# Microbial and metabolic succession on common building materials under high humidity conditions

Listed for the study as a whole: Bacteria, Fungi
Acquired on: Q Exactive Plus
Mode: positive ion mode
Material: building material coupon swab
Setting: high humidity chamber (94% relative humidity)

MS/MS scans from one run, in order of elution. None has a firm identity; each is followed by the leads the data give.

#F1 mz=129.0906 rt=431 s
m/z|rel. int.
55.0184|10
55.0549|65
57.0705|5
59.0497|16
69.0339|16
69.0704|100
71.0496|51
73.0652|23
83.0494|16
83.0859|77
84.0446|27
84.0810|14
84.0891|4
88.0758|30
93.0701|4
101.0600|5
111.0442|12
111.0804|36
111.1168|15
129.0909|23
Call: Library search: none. No formula scored well. Losses from the precursor: H2O to 111.0804, CH2O2 to 83.0859, C2H6O to 83.0494, C2H4O2 to 69.0704. Fragments with one fitting formula: 111.0804 C7H11O+, 88.0758 C4H10NO+, 83.0859 C6H11+, 71.0496 C4H7O+, 69.0704 C5H9+.

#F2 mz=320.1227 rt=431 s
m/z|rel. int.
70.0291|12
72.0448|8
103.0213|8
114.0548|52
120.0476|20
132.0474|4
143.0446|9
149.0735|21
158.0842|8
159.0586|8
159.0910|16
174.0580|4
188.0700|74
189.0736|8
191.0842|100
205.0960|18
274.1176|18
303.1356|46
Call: The ion is C15H18N3O5+. (p = 0.97)

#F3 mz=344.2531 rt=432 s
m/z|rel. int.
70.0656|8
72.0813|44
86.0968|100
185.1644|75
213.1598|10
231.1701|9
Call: Tentatively Val-Leu-Ile, CCC(C)C(NC(=O)C(CC(C)C)NC(=O)C(N)C(C)C)C(=O)O or a related isomer (C17H33N3O4, [M+H]+). (p = 0.52).
Chance of each structure for C17H33N3O4 [M+H]+: Val-Ile-Ile, CCC(C)C(NC(=O)C(NC(=O)C(N)C(C)C)C(C)CC)C(=O)O: 0.06; Val-Ile-Leu, CCC(C)C(NC(=O)C(N)C(C)C)C(=O)NC(CC(C)C)C(=O)O: 0.04; Val-Leu-Ile, CCC(C)C(NC(=O)C(CC(C)C)NC(=O)C(N)C(C)C)C(=O)O: 0.03; something else: 0.87

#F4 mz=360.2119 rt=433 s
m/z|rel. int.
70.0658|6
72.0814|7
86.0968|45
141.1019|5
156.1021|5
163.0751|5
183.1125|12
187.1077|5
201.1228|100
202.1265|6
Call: Tentatively Asp-Ile-Ile, CCC(C)C(NC(=O)C(NC(=O)C(N)CC(=O)O)C(C)CC)C(=O)O or a related isomer (C16H29N3O6, [M+H]+). (p = 0.51)

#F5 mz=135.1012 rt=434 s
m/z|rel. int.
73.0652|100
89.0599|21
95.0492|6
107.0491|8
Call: [M+H]+ of C6H14O3, probably 2-(2-Ethoxyethoxy)ethanol, CCOCCOCCO. Class: Organooxygen compounds. (p = 0.80).
Chance of each structure for C6H14O3 [M+H]+: 2-(2-Ethoxyethoxy)ethanol, CCOCCOCCO: 0.80; something else: 0.20

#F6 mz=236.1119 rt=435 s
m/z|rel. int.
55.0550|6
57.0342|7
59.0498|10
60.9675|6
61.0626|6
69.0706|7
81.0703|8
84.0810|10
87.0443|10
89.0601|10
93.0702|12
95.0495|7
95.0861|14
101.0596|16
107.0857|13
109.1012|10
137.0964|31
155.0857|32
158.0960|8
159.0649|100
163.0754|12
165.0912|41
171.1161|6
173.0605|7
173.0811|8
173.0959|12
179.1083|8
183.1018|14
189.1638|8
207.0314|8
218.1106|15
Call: Ion formula probably C9H18NO6+. (p = 0.86).
Chance of each structure for C9H14O6 [M+NH4]+: triacetin, CC(=O)OCC(COC(C)=O)OC(C)=O: 0.35; something else: 0.65

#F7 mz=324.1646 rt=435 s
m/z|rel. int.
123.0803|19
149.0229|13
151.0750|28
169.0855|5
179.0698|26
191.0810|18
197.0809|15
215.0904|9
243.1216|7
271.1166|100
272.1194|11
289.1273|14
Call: A weak lead: MG 10:2;O4, C13H22O8, [M+NH4]+. (p = 0.54)

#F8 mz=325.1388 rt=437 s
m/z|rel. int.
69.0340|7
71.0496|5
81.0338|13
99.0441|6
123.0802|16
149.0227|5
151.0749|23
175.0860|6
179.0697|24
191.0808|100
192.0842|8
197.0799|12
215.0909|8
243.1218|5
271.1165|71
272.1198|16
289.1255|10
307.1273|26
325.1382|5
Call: [M+H]+ of C15H20N2O6; best candidate, uncertain: Quinoxalinedione + 2Methyl +, Cc1cc2[nH]c(=O)c(=O)n(CC(O)C(O)C(O)CO)c2cc1C. This scan alone may not settle the call. (p = 0.64).
Chance of each structure for C15H20N2O6 [M+H]+: Quinoxalinedione + 2Methyl +, Cc1cc2[nH]c(=O)c(=O)n(CC(O)C(O)C(O)CO)c2cc1C: 0.64; something else: 0.36

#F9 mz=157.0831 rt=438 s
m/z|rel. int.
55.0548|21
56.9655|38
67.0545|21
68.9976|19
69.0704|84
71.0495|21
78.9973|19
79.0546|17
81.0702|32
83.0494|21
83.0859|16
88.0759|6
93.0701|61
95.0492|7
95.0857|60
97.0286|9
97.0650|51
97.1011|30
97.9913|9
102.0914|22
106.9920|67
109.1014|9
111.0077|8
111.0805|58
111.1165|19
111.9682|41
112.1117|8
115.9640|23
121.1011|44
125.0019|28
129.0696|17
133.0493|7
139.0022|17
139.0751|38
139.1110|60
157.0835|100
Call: Ion formula probably C6H14NaO3+. This scan alone may not settle the call. Some main peaks are unassigned, so the spectrum may be mixed.

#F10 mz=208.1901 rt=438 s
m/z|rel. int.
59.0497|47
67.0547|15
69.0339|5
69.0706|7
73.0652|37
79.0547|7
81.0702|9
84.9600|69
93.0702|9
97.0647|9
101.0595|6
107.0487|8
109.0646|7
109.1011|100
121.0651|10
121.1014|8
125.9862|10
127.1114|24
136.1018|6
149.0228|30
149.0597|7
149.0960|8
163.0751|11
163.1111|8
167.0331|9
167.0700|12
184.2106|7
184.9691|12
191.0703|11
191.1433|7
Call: Ion formula probably C10H26NO3+. (p = 0.51)

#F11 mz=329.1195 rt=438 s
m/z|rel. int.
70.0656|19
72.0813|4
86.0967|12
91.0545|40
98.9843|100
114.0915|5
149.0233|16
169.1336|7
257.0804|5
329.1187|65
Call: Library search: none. No formula scored well. Fragments with one fitting formula: 91.0545 C7H7+, 86.0967 C5H12N+, 70.0656 C4H8N+. Often a marker: 91.0545 (benzyl or tropylium), 70.0656 (proline immonium); isomers are possible.

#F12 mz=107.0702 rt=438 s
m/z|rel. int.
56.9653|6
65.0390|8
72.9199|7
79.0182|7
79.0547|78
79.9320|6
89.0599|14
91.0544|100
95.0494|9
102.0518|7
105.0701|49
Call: The ion is C4H11O3+. This scan alone may not settle the call. Some main peaks are unassigned, so the spectrum may be mixed.

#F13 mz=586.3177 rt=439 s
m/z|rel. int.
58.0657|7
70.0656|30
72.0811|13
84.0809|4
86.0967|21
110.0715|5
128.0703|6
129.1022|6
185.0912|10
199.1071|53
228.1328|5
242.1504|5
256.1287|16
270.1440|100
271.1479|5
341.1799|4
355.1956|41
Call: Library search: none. No formula scored well. Fragments with one fitting formula: 129.1022 C6H13N2O+, 86.0967 C5H12N+, 72.0811 C4H10N+, 70.0656 C4H8N+, 58.0657 C3H8N+. Often a marker: 86.0967 (leucine or isoleucine immonium), 70.0656 (proline immonium); isomers are possible.

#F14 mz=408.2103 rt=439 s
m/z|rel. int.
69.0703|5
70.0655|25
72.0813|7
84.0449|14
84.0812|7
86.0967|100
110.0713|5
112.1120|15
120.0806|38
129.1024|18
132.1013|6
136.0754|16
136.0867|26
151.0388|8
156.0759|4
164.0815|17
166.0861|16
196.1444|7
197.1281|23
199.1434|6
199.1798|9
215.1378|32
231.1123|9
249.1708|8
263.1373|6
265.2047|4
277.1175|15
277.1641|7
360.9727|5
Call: Likely formula C20H29N3O6 ([M+H]+, ion C20H30N3O6+). (p = 0.90).
Chance of each structure for C20H29N3O6 [M+H]+: Leu-Glu-Phe, CC(C)CC(N)C(=O)NC(CCC(=O)O)C(=O)NC(Cc1ccccc1)C(=O)O: 0.19; Glu-Ile-Phe, CCC(C)C(NC(=O)C(N)CCC(=O)O)C(=O)NC(Cc1ccccc1)C(=O)O: 0.10; Glu-Leu-Phe, CC(C)CC(NC(=O)C(N)CCC(=O)O)C(=O)NC(Cc1ccccc1)C(=O)O: 0.05; Leu-Phe-Glu, CC(C)CC(N)C(=O)NC(Cc1ccccc1)C(=O)NC(CCC(=O)O)C(=O)O: 0.05; something else: 0.61

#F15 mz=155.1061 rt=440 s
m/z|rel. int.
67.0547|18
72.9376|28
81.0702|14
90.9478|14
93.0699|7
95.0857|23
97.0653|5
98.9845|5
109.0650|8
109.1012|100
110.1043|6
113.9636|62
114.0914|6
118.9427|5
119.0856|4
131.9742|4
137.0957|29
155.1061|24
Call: Likely formula C9H14O2 ([M+H]+, ion C9H15O2+). (p = 0.87)

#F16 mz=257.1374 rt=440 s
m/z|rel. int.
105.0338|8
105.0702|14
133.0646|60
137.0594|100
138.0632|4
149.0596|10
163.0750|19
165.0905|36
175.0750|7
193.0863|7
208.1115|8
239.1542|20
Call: [M+H]+ of C13H20O5; best candidate, uncertain: 2-[4-(3-Hydroxypropyl)-2-methoxyphenoxy]-1,3-propanediol, COc1cc(CCCO)ccc1OC(CO)CO. (p = 0.61).
Chance of each structure for C13H20O5 [M+H]+: 2-[4-(3-Hydroxypropyl)-2-methoxyphenoxy]-1,3-propanediol, COc1cc(CCCO)ccc1OC(CO)CO: 0.61; something else: 0.39
